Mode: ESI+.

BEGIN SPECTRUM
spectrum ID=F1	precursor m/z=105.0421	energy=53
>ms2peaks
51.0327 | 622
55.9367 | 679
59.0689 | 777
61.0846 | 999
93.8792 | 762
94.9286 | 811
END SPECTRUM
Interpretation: Best ion formula, uncertain: C4H6N2Na+. Another ion of the same compound would help confirm this. Some main peaks are unassigned, so the spectrum may be mixed. It comes off at 1028 s.

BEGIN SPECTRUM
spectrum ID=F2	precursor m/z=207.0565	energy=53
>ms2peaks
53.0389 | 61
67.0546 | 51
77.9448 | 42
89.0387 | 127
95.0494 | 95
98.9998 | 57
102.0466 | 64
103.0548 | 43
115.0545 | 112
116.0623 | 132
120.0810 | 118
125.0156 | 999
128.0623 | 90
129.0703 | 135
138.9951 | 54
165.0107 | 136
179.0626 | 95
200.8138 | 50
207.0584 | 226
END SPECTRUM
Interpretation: Ranked ion formulas (unconfirmed): C12H12ClO+, score 0.86; C11H12O2P+, score 0.13. If C12H12ClO+: main product ions: 179.0626 C11H12Cl+, 165.0107 C9H6ClO+, 138.9951 C7H4ClO+, 129.0703 C10H9+, 125.0156 C7H6Cl+, 115.0545 C9H7+, 103.0548 C8H7+, 98.9998 C5H4Cl+, 95.0494 C6H7O+, 89.0387 C7H5+, 67.0546 C5H7+, 53.0389 C4H5+. Precursor loses C3H6 to 165.0107. It comes off at 1024 s.

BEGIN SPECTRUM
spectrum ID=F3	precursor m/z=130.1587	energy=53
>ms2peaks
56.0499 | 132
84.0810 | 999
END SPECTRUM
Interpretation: Best ion formula, uncertain: C8H20N+. Some main peaks are unassigned, so the spectrum may be mixed. The spectrum may be mixed. It comes off at 1020 s.

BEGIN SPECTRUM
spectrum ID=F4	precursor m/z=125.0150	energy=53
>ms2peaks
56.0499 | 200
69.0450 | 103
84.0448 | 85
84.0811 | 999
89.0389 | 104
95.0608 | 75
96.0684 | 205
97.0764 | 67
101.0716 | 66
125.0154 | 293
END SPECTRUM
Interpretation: Precursor loses HCl to 89.0389. It comes off at 1020 s.

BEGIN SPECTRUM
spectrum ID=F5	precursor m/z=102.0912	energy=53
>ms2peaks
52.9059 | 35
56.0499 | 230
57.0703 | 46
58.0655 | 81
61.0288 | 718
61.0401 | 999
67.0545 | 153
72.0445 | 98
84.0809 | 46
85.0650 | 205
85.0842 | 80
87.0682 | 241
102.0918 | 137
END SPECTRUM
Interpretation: Ion formula C5H12NO+; adduct and structure open. Some main peaks are unassigned, so the spectrum may be mixed. The spectrum may be mixed. It comes off at 1018 s.

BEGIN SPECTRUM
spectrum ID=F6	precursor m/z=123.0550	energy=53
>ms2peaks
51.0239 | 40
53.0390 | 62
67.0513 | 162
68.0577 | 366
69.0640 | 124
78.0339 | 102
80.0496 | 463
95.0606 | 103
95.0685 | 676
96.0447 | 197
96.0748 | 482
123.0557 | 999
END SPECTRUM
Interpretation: Ion formula C6H7N2O+; adduct and structure open. The spectrum may be mixed. It comes off at 1027 s.

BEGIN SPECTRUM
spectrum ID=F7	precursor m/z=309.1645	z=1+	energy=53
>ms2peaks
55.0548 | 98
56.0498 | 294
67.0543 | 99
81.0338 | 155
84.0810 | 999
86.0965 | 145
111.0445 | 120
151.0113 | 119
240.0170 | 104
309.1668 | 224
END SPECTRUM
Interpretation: Ion formula C12H25N2O7+; adduct and structure open. A better scan would help confirm this. It comes off at 1018 s.
Assigned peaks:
- m/z 309.1668 C12H25N2O7+ (precursor)
- m/z 111.0445 C6H7O2+
- m/z 86.0965 C5H12N+
- m/z 84.0810 C5H10N+
- m/z 81.0338 C5H5O+
- m/z 67.0543 C5H7+
- m/z 56.0498 C3H6N+
- m/z 55.0548 C4H7+

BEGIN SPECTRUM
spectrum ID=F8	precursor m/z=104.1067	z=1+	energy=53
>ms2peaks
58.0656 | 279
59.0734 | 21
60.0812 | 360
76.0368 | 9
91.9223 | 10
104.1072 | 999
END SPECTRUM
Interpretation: [M]+ of C5H14NO; best candidate, uncertain: Choline, C[N+](C)(C)CCO. Class: Organonitrogen compounds. It comes off at 1027 s.
Candidates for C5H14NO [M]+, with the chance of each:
- Choline, C[N+](C)(C)CCO, p=0.59
- not listed, p=0.41
Assigned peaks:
- m/z 104.1072 C5H14NO+ (precursor)
- m/z 60.0812 C3H10N+ loss of C2H4O
- m/z 58.0656 C3H8N+ loss of C2H6O

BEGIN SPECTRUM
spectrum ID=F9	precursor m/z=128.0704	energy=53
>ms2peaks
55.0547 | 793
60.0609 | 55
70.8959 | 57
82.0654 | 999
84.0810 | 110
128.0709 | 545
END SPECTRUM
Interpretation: C6H10NO2+; most likely C6H9NO2 as [M+H]+. No structure assigned. It comes off at 1018 s.
Candidates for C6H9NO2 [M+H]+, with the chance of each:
- 2,3,4,5-tetrahydropyridine-2-carboxylic acid, O=C(O)C1CCCC=N1, p=0.30
- 4-Methylene-proline, C=C1CNC(C(=O)O)C1, p=0.16
- Baikiain, O=C(O)C1CC=CCN1, p=0.07
- not listed, p=0.47
Assigned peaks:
- m/z 128.0709 C6H10NO2+ (precursor)
- m/z 84.0810 C5H10N+ loss of CO2
- m/z 82.0654 C5H8N+ loss of CH2O2
- m/z 55.0547 C4H7+ loss of C2H3NO2

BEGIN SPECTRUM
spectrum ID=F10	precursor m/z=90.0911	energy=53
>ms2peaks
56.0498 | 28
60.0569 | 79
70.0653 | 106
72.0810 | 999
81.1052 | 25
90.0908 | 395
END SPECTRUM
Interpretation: [M+H]+ of C4H11NO; best candidate, uncertain: Dimethylethanolamine, CN(C)CCO. Class: Organonitrogen compounds. The spectrum may be mixed. It comes off at 1024 s.
Candidates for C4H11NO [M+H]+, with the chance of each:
- Dimethylethanolamine, CN(C)CCO, p=0.57
- not listed, p=0.43
Assigned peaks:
- m/z 90.0908 C4H12NO+ (precursor)
- m/z 72.0810 C4H10N+ loss of H2O

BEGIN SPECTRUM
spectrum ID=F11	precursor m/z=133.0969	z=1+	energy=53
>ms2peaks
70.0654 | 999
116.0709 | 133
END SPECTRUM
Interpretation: Likely Ornithine, NCCCC(N)C(=O)O (C5H12N2O2, [M+H]+). Class: Carboxylic acids and derivatives. It comes off at 1027 s.
Candidates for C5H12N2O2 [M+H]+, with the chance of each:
- Ornithine, NCCCC(N)C(=O)O, p=0.83
- not listed, p=0.17
Assigned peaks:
- m/z 116.0709 C5H10NO2+ loss of NH3
- m/z 70.0654 C4H8N+ loss of CH5NO2

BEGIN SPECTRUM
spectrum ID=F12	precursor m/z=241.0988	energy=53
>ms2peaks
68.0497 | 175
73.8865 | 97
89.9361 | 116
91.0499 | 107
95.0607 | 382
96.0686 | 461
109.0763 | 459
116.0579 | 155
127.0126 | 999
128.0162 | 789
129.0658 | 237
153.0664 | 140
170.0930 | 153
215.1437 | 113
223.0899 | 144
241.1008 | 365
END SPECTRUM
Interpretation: Precursor loses H2O to 223.0899. It comes off at 1021 s.

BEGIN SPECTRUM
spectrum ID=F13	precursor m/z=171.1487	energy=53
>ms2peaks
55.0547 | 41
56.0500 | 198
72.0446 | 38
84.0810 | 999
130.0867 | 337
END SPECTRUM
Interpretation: C9H19N2O+; most likely C9H18N2O as [M+H]+. No structure assigned. It comes off at 1021 s.
Candidates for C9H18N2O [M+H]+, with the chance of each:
- 3-Cyclohexyl-1,1-dimethylurea, CN(C)C(=O)NC1CCCCC1, p=0.22
- not listed, p=0.78
Assigned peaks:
- m/z 84.0810 C5H10N+ loss of C4H9NO
- m/z 56.0500 C3H6N+
- m/z 55.0547 C4H7+

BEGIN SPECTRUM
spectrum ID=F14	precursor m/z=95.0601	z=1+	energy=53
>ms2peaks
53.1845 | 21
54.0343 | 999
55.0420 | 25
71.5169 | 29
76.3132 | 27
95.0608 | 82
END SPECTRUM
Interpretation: Ion formula C5H7N2+; adduct and structure open. It comes off at 1024 s.
Assigned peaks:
- m/z 95.0608 C5H7N2+ (precursor)
- m/z 54.0343 C3H4N+ loss of C2H3N

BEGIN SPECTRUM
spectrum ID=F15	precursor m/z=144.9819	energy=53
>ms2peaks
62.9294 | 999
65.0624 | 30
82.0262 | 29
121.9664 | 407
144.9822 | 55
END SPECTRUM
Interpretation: Likely inorganic or metal-containing ion. It comes off at 1027 s.

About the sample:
Sample origin: Rattus norvegicus
MS platform: Thermo Q Exactive Orbitrap
Preparation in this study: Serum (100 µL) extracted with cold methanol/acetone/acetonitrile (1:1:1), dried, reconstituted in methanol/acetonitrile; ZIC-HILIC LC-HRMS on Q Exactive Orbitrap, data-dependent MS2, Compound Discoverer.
Health: control (group housed)
Treatment: vehicle (saline)
Time: 3 weeks treatment
Material: serum
Run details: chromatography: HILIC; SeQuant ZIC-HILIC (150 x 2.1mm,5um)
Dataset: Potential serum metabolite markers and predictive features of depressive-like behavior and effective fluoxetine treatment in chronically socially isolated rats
